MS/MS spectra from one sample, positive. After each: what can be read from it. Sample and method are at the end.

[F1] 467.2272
[231.0467, 271]
[219.1745, 187] <C15H23O+>
[203.1754, 215]
[201.1632, 999] <C15H21+>
[159.1131, 224]
[145.0997, 544] <C11H13+>
[135.1184, 158]
[127.0386, 184] <C6H7O3+>
[109.1013, 166] <C8H13+>
[105.0160, 220]
Ion formula probably C24H35O9+. This scan alone may not settle the call. Elutes at 194 s.

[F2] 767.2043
[433.1315, 156] <C18H25O12+>
[397.1114, 84] <C18H21O10+>
[318.0654, 298]
[317.0659, 999] <C16H13O7+>
[289.0913, 140] <C12H17O8+>
[271.0768, 97] <C19H11O2+>
[187.0582, 136] <C8H11O5+>
[145.0486, 384] <C6H9O4+>
[127.0375, 281] <C6H7O3+>
[103.0396, 139] <C4H7O3+>
Ion C34H39O20+, likely [M+H]+ of C34H38O20; structure open. Elutes at 199 s.
Ranked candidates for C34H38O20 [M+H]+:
0.11 COc1cc(-c2oc3cc(O)cc(O)c3c(=O)c2OC2OC(COC(=O)CC(C)(O)CC(=O)O)C(O)C(O)C2OC2OC(C)C(=O)C(O)C2O)ccc1O (in silico)
0.89 something else

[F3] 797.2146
[433.1398, 74] <C29H21O4+>
[348.0765, 105]
[347.0763, 999] <C17H15O8+>
[332.0500, 125]
[289.0897, 67] <C12H17O8+>
[271.0806, 83] <C12H15O7+>
[187.0592, 105] <C8H11O5+>
[145.0479, 80] <C6H9O4+>
[127.0376, 218] <C6H7O3+>
[99.0442, 72] <C5H7O2+>
Ion C35H41O21+, likely [M+H]+ of C35H40O21; structure open. Elutes at 199 s.

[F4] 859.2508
[859.2587, 100]
[857.4943, 75]
[855.4137, 122]
[697.1948, 240] <C31H37O18+>
[462.1811, 71]
[392.1054, 152]
[391.0997, 999] <C19H19O9+>
[361.0847, 78] <C25H13O3+>
[333.0671, 88]
[193.0734, 76]
Ion formula probably C37H47O23+. Elutes at 199 s.
Ranked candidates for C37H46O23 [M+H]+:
0.14 COc1cc(-c2oc3c(OC)c(O)c(OC)c(OC)c3c(=O)c2OC2OC(COC(=O)CC(C)(O)CC(=O)OC3OC(CO)C(O)C(O)C3O)C(O)C(O)C2O)ccc1O
0.86 something else

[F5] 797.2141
[433.1313, 52] <C18H25O12+>
[348.0818, 185]
[347.0754, 999] <C17H15O8+>
[332.0519, 88]
[289.0925, 75] <C12H17O8+>
[271.0813, 77] <C12H15O7+>
[163.0600, 50] <C6H11O5+>
[145.0491, 135] <C6H9O4+>
[127.0379, 188] <C6H7O3+>
[97.0285, 50] <C5H5O2+>
Ion C35H41O21+, likely [M+H]+ of C35H40O21; structure open. Elutes at 200 s.

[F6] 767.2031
[434.1362, 169]
[433.1327, 293] <C18H25O12+>
[415.1269, 160]
[317.0634, 999] <C16H13O7+>
[289.0912, 109] <C12H17O8+>
[271.0745, 174] <C19H11O2+>
[145.0473, 360]
[127.0372, 574] <C6H7O3+>
[103.0374, 146] <C4H7O3+>
[99.0413, 174]
Ion formula probably C34H39O20+. Elutes at 200 s.

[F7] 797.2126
[433.1372, 106]
[348.0771, 141]
[347.0755, 999] <C17H15O8+>
[332.0536, 92]
[289.0878, 44]
[271.0793, 81] <C12H15O7+>
[145.0493, 131] <C6H9O4+>
[127.0371, 187] <C6H7O3+>
[103.0391, 71] <C4H7O3+>
[85.0288, 54] <C4H5O2+>
Ion C35H41O21+, likely [M+H]+ of C35H40O21; structure open. Elutes at 201 s.

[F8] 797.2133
[433.1310, 318] <C18H25O12+>
[348.0830, 206]
[347.0772, 999] <C17H15O8+>
[331.1041, 175] <C14H19O9+>
[289.0940, 204]
[229.0695, 130] <C10H13O6+>
[205.0686, 143] <C8H13O6+>
[145.0487, 448] <C6H9O4+>
[127.0373, 389] <C6H7O3+>
[97.0268, 167] <C5H5O2+>
Ion formula probably C35H41O21+. Elutes at 202 s.

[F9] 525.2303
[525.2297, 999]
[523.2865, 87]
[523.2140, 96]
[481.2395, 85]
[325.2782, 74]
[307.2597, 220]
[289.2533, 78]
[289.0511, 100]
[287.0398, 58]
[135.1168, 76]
Ion formula probably C24H38NaO11+. Elutes at 203 s.

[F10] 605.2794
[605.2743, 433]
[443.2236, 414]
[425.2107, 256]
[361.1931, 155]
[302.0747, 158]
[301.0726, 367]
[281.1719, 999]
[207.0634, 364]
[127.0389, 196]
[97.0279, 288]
Precursor loses C6H10O5 to 443.2236, C12H20O10 to 281.1719. Formula: undetermined. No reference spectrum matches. Elutes at 203 s.

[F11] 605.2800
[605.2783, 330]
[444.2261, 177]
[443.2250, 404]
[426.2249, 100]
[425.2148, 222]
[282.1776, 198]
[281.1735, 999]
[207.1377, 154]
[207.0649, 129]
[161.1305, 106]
Precursor loses C6H10O5 to 443.2250, C6H12O6 to 425.2148, C12H20O10 to 281.1735. Tentative formulas, best first: C29H41N4O10+, score 0.13. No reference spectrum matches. Elutes at 204 s.

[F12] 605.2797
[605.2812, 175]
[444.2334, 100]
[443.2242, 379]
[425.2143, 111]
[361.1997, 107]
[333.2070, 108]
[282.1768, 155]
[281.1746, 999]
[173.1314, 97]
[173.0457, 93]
Precursor loses C6H10O5 to 443.2242, C6H12O6 to 425.2143, C12H20O10 to 281.1746. Formula: undetermined. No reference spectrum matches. Elutes at 205 s.

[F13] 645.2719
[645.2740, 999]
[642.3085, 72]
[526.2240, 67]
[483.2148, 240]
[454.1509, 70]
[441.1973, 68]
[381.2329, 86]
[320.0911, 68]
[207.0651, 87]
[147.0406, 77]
Precursor loses C6H10O5 to 483.2148. Formula: undetermined. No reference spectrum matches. Elutes at 205 s.

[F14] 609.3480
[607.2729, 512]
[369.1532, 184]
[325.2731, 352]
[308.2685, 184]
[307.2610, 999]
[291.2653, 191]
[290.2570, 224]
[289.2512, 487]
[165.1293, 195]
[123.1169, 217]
Low-mass fragments fit 123.1169 C9H15+. Formula: undetermined. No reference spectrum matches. Elutes at 207 s.

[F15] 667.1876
[667.1862, 43] <C30H35O17+ (precursor)>
[363.0990, 69]
[362.0959, 275]
[361.0915, 999] <C18H17O8+>
[346.0731, 108]
[328.0590, 103]
[301.0740, 41] <C9H17O11+>
[300.0634, 66]
[244.0711, 46]
[163.0593, 48] <C6H11O5+>
[M+H]+ of C30H34O17; a weak lead is COc1cc(-c2cc(=O)c3c(O)c(OC)c(O)c(OC)c3o2)ccc1OC1OC(COC(=O)CC(C)(O)CC(=O)O)C(O)C(O)C1O or something close to it. Likely class: Flavonoids. Elutes at 208 s.
Ranked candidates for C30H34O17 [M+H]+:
0.13 COc1cc(-c2cc(=O)c3c(O)c(OC)c(OC4OC(COC(=O)CC(C)(O)CC(=O)O)C(O)C(O)C4O)c(OC)c3o2)ccc1O
0.09 COc1cc(-c2cc(=O)c3c(O)c(OC)c(O)c(OC)c3o2)ccc1OC1OC(COC(=O)CC(C)(O)CC(=O)O)C(O)C(O)C1O
0.07 COc1cc(-c2cc(=O)c3c(O)c(OC)c(OC4OC(COC(=O)CC(C)(O)CC(=O)O)C(O)C(O)C4O)cc3o2)cc(OC)c1O (in silico)
0.71 something else

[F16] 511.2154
[511.2124, 999] <C23H36NaO11+ (precursor)>
[468.2300, 120]
[467.2257, 338] <C22H36NaO9+ loss of CO2>
[426.2238, 92]
[425.2212, 217]
[407.2059, 60]
[285.0677, 53]
[229.1595, 49] <C16H21O+>
[177.0543, 126] <C10H9O3+>
[85.0277, 56] <C4H5O2+>
Ion formula probably C23H36NaO11+. This scan alone may not settle the call. Elutes at 208 s.

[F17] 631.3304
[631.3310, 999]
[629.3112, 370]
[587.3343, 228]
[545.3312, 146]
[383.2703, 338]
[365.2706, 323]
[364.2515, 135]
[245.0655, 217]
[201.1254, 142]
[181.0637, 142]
Precursor loses C3H2O3 to 545.3312. Formula: undetermined. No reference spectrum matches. Elutes at 208 s.

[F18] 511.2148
[511.2151, 999] <C23H36NaO11+ (precursor)>
[468.2240, 403]
[467.2231, 457] <C22H36NaO9+ loss of CO2>
[346.0955, 188]
[312.1465, 211]
[311.1493, 188] <C16H23O6+>
[233.7734, 211]
[177.0558, 220]
[167.1072, 385] <C10H15O2+>
[121.1004, 202] <C9H13+>
Ion formula probably C23H36NaO11+. This scan alone may not settle the call. Elutes at 209 s.

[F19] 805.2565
[657.1918, 172] <C36H33O12+>
[498.1457, 239]
[497.1442, 999]
[495.1296, 184]
[195.0647, 366] <C10H11O4+>
[195.0321, 184]
[179.0343, 197] <C9H7O4+>
[153.0547, 284] <C8H9O3+>
[153.0171, 372] <C7H5O4+>
[149.0578, 188] <C9H9O2+>
Ion formula probably C38H45O19+. Elutes at 210 s.

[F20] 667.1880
[622.3595, 80]
[362.0941, 206]
[361.0921, 999] <C18H17O8+>
[359.1257, 134] <C23H19O4+>
[356.1339, 76]
[303.0485, 132] <C15H11O7+>
[272.0682, 84]
[263.0711, 76] <C17H11O3+>
[252.0978, 115]
[145.0495, 87] <C6H9O4+>
Ion formula probably C30H35O17+. Likely class: Flavonoids. Elutes at 210 s.
Ranked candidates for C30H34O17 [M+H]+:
0.08 Sudachiin C, COc1cc(-c2cc(=O)c3c(O)c(OC)c(OC4OC(COC(=O)CC(C)(O)COC=O)C(O)C(O)C4O)c(OC)c3o2)ccc1O
0.06 Sudachiin B, COc1cc(-c2cc(=O)c3c(O)c(OC)c(O)c(OC)c3o2)ccc1OC1OC(COC(=O)CC(C)(O)COC=O)C(O)C(O)C1O
0.05 COc1cc(-c2cc(=O)c3c(O)c(OC)c(OC4OC(COC(=O)CC(C)(O)CC(=O)O)C(O)C(O)C4O)c(OC)c3o2)ccc1O
0.81 something else

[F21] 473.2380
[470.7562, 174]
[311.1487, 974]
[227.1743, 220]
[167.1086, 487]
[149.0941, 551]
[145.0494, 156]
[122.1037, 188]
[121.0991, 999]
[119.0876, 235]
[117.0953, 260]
Ion formula probably C23H37O10+. This scan alone may not settle the call. Much of the strong signal is not assigned to this ion. Elutes at 210 s.

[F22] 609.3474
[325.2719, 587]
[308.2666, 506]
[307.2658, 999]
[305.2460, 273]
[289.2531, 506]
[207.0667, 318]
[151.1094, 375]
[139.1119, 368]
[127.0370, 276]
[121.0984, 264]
Formula: undetermined. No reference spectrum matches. Elutes at 214 s.

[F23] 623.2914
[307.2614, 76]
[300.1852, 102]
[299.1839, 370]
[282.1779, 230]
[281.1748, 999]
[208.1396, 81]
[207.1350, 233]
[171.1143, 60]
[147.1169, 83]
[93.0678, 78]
Precursor loses C12H20O10 to 299.1839. Low-mass fragments fit 147.1169 C11H15+. Formula: undetermined. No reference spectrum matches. Elutes at 214 s.

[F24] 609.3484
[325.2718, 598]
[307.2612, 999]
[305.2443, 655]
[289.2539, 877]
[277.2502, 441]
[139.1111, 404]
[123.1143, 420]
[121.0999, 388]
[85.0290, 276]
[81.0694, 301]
Low-mass fragments fit 85.0290 C4H5O2+. Formula: undetermined. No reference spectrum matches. Elutes at 215 s.

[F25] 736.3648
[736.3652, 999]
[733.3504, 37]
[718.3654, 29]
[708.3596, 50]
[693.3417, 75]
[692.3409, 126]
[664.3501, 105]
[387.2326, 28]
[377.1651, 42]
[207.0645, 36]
Ion C35H51N7NaO9+, likely [M+Na]+ of C35H51N7O9; structure open. Likely class: Carboxylic acids and derivatives. Another ion of the same compound would help confirm this. Elutes at 216 s.

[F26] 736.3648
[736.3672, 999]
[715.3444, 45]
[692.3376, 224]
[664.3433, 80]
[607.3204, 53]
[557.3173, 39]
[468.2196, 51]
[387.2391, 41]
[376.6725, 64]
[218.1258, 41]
Ion C35H51N7NaO9+, likely [M+Na]+ of C35H51N7O9; structure open. Another ion of the same compound would help confirm this. Elutes at 217 s.

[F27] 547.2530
[487.2335, 457] <C27H35O8+ loss of C2H4O2>
[469.2221, 999] <C27H33O7+ loss of C2H6O3>
[451.2126, 520] <C27H31O6+ loss of C2H8O4>
[433.2078, 267] <C20H33O10+>
[355.1982, 294] <C15H31O9+>
[339.1957, 276] <C22H27O3+>
[241.1218, 298] <C16H17O2+>
[177.0547, 357] <C10H9O3+>
[171.1155, 289] <C13H15+>
[147.1145, 443]
Ion formula probably C29H39O10+. Elutes at 220 s.
Ranked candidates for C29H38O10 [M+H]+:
0.10 C=C1C2CCC3(C)C(C4=CC(=O)OC4O)OC(=O)CC13OC1CC(OC(C)=O)C(C)(C)C(CC(=O)OC)C12C
0.05 C=C1C2CCC3(C)C(C4=CC(O)OC4=O)OC(=O)CC13OC1CC(OC(C)=O)C(C)(C)C(CC(=O)OC)C12C
0.85 something else

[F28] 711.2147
[711.2098, 158] <C32H39O18+ (precursor)>
[406.1214, 291]
[405.1180, 999] <C20H21O9+>
[405.0626, 85] <C15H17O13+>
[390.1021, 75]
[383.0977, 49] <C17H19O10+>
[375.0681, 585] <C18H15O9+>
[360.0471, 55]
[347.0715, 81]
[332.0515, 56]
Ion formula probably C32H39O18+. Elutes at 222 s.

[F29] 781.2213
[781.2175, 198] <C35H41O20+ (precursor)>
[622.6035, 32]
[433.1293, 50]
[332.0826, 114]
[331.0808, 999] <C17H15O7+>
[318.0596, 42]
[317.0590, 83]
[316.0573, 304]
[146.0600, 32]
[127.0386, 48] <C6H7O3+>
Ion formula probably C35H41O20+. Elutes at 224 s.

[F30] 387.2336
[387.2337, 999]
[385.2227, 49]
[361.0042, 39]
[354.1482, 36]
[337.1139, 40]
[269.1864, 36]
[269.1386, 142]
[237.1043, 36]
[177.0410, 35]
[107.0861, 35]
Low-mass fragments fit 107.0861 C8H11+. Formula: undetermined. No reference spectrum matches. Elutes at 226 s.

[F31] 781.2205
[781.2184, 323] <C35H41O20+ (precursor)>
[777.3828, 64]
[333.0858, 153]
[332.0816, 216]
[331.0800, 999] <C17H15O7+>
[317.0607, 63]
[316.0546, 610]
[289.1026, 51] <C23H13+>
[273.0373, 70] <C14H9O6+>
[127.0357, 51]
Ion formula probably C35H41O20+. Elutes at 228 s.

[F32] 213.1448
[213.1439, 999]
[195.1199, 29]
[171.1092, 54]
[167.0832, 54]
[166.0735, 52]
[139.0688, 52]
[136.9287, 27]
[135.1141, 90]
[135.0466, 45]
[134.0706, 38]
Ion formula C10H22NaO3+; adduct and structure open. Another ion of the same compound would help confirm this. Elutes at 229 s.

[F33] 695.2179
[695.2275, 148]
[693.4058, 84]
[391.1014, 166] <C19H19O9+>
[390.1228, 364]
[389.1215, 999] <C20H21O8+>
[359.0785, 84] <C11H19O13+>
[331.0815, 90] <C17H15O7+>
[291.1585, 141] <C17H23O4+>
[273.1471, 146] <C17H21O3+>
[207.0629, 123] <C11H11O4+>
Ion formula probably C32H39O17+. Elutes at 230 s.
Ranked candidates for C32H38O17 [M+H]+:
0.07 COc1ccc(-c2oc3c(OC)c(OC)c(OC)c(OC)c3c(=O)c2OC2OC(COC(=O)CC(C)(O)CC(=O)O)C(O)C(O)C2O)cc1
0.03 COc1ccc(-c2oc3cc(OC)c(OC)c(OC)c3c(=O)c2OC2OC(COC(=O)CC(C)(O)CC(=O)O)C(O)C(O)C2O)cc1OC
0.90 something else

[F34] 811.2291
[811.2314, 116] <C36H43O21+ (precursor)>
[377.1647, 44] <C13H29O12+>
[362.0974, 142]
[361.0917, 999] <C18H17O8+>
[346.0638, 110]
[307.1016, 49] <C12H19O9+>
[272.0648, 49]
[271.0864, 68]
[145.0494, 54] <C6H9O4+>
[127.0385, 140] <C6H7O3+>
Ion formula probably C36H43O21+. Elutes at 230 s.

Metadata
Source: Citrus sinensis
Acquired on: maXis 4G
Material: leaf
Extract: ethanol (100%)
Title: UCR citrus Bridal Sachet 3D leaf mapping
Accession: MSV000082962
